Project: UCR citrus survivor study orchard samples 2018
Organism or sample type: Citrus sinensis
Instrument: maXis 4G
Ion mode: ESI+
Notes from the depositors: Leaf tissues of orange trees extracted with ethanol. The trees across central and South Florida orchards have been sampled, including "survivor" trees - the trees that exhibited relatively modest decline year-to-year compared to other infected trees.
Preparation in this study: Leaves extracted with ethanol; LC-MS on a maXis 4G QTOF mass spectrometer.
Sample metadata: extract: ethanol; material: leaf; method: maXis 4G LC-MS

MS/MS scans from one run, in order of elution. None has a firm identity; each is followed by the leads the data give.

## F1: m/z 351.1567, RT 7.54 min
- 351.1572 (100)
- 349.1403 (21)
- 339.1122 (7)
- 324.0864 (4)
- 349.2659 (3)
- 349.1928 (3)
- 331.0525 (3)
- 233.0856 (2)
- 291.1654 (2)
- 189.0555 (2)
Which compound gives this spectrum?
Best ion formula, uncertain: C20H24NaO4+.

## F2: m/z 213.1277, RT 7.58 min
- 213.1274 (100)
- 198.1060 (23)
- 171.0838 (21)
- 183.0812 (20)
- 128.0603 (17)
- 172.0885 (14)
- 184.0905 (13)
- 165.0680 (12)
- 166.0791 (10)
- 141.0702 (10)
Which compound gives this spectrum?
Best ion formula, uncertain: C15H17O+. This spectrum alone may not be enough to confirm it.

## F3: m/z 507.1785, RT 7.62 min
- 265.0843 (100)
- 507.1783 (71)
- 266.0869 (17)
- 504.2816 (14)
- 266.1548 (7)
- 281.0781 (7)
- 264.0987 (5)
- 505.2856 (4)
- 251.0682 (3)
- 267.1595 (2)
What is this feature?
Best ion formula, uncertain: C30H28NaO6+.
Fragment ions: 265.0843 C15H14NaO3+ | 281.0781 C15H14NaO4+ | 507.1783 precursor

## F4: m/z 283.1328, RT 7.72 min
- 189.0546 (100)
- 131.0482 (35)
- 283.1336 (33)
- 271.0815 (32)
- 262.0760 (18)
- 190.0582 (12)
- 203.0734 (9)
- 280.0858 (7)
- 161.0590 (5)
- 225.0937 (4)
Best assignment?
Best ion formula, uncertain: C18H19O3+.
Fragment ions: 131.0482 C9H7O+ | 161.0590 C10H9O2+ | 189.0546 C11H9O3+ (loss of C7H10) | 283.1336 precursor

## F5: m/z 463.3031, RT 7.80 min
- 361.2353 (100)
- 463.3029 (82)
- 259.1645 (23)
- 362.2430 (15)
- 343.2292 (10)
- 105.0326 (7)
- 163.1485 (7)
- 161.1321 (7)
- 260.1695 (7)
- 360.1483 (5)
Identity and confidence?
Best ion formula, uncertain: C25H44NaO6+.
Fragment ions: 105.0326 C7H5O+ | 161.1321 C12H17+ | 163.1485 C12H19+ | 361.2353 C20H34NaO4+ | 463.3029 precursor

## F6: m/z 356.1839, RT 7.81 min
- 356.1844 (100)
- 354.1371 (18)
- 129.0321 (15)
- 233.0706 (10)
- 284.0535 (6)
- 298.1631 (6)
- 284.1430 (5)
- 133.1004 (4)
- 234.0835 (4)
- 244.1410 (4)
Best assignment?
Ion formula C19H27NNaO4+; adduct and structure open. This ion alone may not settle the call.

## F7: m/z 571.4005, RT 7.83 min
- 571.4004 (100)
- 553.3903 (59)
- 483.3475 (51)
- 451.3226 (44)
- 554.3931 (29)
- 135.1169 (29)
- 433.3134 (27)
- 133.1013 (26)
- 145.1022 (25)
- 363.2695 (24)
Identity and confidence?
Losses from the precursor: H2O to 553.3903. Small ions: 135.1169 C10H15+, 133.1013 C10H13+.

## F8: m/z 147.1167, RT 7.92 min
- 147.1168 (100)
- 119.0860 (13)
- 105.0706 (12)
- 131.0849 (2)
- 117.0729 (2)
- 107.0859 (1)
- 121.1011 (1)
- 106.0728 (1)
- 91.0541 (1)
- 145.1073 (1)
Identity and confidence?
Ion formula C11H15+; adduct and structure open. This scan alone may not settle the call.
Fragment ions: 91.0541 C7H7+ (loss of C4H8) | 105.0706 C8H9+ (loss of C3H6) | 107.0859 C8H11+ (loss of C3H4) | 119.0860 C9H11+ (loss of C2H4) | 121.1011 C9H13+ (loss of C2H2) | 131.0849 C10H11+ (loss of CH4) | 147.1168 precursor

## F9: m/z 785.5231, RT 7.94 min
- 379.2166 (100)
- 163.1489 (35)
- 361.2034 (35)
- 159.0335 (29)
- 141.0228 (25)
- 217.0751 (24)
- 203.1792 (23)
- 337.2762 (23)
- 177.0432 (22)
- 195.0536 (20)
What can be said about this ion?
No annotation.

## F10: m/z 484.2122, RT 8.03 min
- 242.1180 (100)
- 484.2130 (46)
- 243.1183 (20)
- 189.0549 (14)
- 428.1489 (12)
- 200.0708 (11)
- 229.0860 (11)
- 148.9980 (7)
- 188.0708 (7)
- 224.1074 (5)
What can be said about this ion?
Best ion formula, uncertain: C30H30NO5+.
Fragment ions: 188.0708 C11H10NO2+ | 189.0549 C11H9O3+ | 200.0708 C12H10NO2+ | 224.1074 C15H14NO+ | 229.0860 C14H13O3+ | 242.1180 C15H16NO2+ | 428.1489 C26H22NO5+ (loss of C4H8) | 484.2130 precursor

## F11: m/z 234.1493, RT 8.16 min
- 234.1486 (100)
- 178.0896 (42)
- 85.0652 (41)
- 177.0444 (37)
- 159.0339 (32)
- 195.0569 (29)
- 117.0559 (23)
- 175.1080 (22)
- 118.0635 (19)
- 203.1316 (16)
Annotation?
Best ion formula, uncertain: C14H20NO2+. Much of the strong signal is not assigned to this ion.

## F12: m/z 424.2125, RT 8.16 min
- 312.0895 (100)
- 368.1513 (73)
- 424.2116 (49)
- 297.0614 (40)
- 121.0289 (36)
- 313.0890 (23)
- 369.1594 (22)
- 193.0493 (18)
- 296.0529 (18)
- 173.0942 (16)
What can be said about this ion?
Ion formula C25H30NO5+; adduct and structure open.

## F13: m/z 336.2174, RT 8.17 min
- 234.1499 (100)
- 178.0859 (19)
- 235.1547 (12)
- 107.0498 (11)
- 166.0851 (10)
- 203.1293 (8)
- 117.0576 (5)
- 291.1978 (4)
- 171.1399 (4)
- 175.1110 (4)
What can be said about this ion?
C19H30NO4+; most likely C19H29NO4 as [M+H]+. No structure assigned.

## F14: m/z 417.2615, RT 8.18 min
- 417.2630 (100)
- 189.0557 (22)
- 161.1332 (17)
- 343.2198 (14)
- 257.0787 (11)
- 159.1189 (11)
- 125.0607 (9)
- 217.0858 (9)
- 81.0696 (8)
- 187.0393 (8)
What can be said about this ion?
Best ion formula, uncertain: C23H38NaO5+. This scan alone may not settle the call.

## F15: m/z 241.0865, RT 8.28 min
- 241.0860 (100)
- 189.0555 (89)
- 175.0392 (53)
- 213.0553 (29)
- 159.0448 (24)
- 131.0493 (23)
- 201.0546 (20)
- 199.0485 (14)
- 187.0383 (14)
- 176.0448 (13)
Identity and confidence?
Best ion formula, uncertain: C15H13O3+. This ion alone may not settle the call.
Fragment ions: 131.0493 C9H7O+ | 159.0448 C10H7O2+ (loss of C5H6O) | 175.0392 C10H7O3+ (loss of C5H6) | 187.0383 C11H7O3+ (loss of C4H6) | 189.0555 C11H9O3+ (loss of C4H4) | 201.0546 C12H9O3+ (loss of C3H4) | 213.0553 C13H9O3+ (loss of C2H4) | 241.0860 precursor

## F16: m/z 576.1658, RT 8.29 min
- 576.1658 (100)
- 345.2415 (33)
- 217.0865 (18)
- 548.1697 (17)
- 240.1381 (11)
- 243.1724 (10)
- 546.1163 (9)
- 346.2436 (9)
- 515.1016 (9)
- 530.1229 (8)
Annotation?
Losses from the precursor: CO to 548.1697, C2H6O to 530.1229.

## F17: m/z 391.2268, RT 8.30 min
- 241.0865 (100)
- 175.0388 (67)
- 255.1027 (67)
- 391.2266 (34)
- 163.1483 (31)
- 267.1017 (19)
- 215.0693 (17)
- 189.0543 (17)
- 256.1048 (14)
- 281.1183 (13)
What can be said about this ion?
Small ions: 163.1483 C12H19+.

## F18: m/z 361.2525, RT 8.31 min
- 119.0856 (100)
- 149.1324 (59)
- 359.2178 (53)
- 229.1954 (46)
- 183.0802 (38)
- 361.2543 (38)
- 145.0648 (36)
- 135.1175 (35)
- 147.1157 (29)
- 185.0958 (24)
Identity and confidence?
Small ions: 149.1324 C11H17+, 119.0856 C9H11+.

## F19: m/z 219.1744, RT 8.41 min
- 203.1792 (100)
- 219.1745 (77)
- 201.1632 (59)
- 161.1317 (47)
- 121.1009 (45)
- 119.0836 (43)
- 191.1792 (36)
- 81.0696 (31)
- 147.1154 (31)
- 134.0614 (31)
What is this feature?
Ion formula C15H23O+; adduct and structure open.

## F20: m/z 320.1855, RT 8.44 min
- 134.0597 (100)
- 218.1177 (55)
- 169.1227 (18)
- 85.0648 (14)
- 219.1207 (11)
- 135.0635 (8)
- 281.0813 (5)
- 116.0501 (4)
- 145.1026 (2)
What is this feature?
Best ion formula, uncertain: C18H26NO4+.
Fragment ions: 85.0648 C5H9O+ | 116.0501 C8H6N+ | 134.0597 C8H8NO+ | 169.1227 C10H17O2+ | 218.1177 C13H16NO2+

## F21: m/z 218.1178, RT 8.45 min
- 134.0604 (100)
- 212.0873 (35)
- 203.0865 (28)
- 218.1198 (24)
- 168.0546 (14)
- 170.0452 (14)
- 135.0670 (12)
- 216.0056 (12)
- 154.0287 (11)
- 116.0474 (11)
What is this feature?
Ion formula C13H16NO2+; adduct and structure open.

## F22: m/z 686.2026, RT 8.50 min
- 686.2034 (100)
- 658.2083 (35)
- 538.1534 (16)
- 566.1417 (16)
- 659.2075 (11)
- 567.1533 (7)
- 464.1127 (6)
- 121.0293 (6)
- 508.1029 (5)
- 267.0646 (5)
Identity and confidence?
Losses from the precursor: CO to 658.2083.

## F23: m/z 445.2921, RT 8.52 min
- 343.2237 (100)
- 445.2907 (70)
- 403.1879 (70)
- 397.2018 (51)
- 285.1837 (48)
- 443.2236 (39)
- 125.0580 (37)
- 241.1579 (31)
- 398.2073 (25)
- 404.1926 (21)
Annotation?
Best ion formula, uncertain: C25H42NaO5+. This scan alone may not settle the call.

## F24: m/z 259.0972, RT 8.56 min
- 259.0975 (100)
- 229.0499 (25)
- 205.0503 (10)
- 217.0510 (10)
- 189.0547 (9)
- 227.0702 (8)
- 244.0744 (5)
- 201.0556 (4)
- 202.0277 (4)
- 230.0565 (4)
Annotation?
Losses from the precursor: CH4O to 227.0702, C3H6 to 217.0510.

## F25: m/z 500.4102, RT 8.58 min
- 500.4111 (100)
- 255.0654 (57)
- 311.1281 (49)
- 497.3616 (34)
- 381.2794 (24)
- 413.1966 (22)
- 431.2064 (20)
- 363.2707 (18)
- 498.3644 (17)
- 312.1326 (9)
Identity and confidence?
No confident match or formula.

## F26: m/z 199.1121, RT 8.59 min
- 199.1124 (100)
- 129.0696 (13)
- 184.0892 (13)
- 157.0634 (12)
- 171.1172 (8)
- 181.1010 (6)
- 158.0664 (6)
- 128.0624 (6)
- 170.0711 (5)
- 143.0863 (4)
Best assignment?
Ion formula C14H15O+; adduct and structure open. This scan alone may not settle the call.

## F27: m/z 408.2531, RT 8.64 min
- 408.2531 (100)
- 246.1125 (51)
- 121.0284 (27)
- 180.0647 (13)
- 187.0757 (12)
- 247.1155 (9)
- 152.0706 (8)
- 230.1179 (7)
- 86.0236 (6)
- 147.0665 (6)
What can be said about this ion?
Small ions: 152.0706 C8H10NO2+, 147.0665 C7H7N4+, 86.0236 C3H4NO2+.

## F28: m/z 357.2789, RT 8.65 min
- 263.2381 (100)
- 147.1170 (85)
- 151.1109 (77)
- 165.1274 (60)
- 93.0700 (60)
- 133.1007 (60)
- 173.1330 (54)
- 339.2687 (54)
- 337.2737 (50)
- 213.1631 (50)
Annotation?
Ion formula C24H37O2+; adduct and structure open.
Fragment ions: 93.0700 C7H9+ | 133.1007 C10H13+ | 147.1170 C11H15+ | 151.1109 C10H15O+ | 165.1274 C11H17O+ | 173.1330 C13H17+ | 213.1631 C16H21+ | 339.2687 C24H35O+ (loss of H2O)

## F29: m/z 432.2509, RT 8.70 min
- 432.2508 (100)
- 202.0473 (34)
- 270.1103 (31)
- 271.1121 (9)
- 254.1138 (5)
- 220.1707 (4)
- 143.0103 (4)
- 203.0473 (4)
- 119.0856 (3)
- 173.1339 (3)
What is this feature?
Best ion formula, uncertain: C26H35NNaO3+.
Fragment ions: 119.0856 C9H11+ | 143.0103 C7H4NaO2+ | 202.0473 C9H9NNaO3+ | 203.0473 C13H8NaO+ | 254.1138 C14H17NNaO2+ | 270.1103 C14H17NNaO3+ | 432.2508 precursor

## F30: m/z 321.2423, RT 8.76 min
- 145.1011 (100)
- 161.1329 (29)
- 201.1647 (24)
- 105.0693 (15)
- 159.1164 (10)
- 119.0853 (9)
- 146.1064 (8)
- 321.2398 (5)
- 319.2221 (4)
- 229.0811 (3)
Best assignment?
C20H33O3+; most likely C20H32O3 as [M+H]+. No structure assigned. This scan alone may not settle the call.
Fragment ions: 105.0693 C8H9+ | 119.0853 C9H11+ | 145.1011 C11H13+ | 159.1164 C12H15+ | 161.1329 C12H17+ | 321.2398 precursor

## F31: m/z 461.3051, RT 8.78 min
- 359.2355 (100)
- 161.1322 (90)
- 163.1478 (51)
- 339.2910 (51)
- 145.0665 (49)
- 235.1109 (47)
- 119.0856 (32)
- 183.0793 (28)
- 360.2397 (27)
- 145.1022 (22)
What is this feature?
Small ions: 163.1478 C12H19+, 161.1322 C12H17+, 119.0856 C9H11+.

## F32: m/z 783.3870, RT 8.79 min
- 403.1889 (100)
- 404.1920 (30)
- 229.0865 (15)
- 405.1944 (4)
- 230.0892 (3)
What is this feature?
Best ion formula, uncertain: C48H56NaO8+.
Fragment ions: 229.0865 C14H13O3+

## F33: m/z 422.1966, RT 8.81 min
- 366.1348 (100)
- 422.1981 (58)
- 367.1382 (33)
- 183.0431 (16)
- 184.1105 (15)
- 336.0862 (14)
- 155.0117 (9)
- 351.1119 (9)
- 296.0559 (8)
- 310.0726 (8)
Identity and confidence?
C25H28NO5+; most likely C25H27NO5 as [M+H]+. No structure assigned.
Fragment ions: 183.0431 C12H7O2+ | 296.0559 C16H10NO5+ | 336.0862 C19H14NO5+ (loss of C6H14) | 366.1348 C21H20NO5+ (loss of C4H8) | 422.1981 precursor

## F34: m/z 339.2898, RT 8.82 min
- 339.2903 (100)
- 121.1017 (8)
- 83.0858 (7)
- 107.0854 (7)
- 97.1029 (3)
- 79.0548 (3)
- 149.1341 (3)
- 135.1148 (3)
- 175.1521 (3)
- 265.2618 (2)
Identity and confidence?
Ion formula C21H39O3+; adduct and structure open.
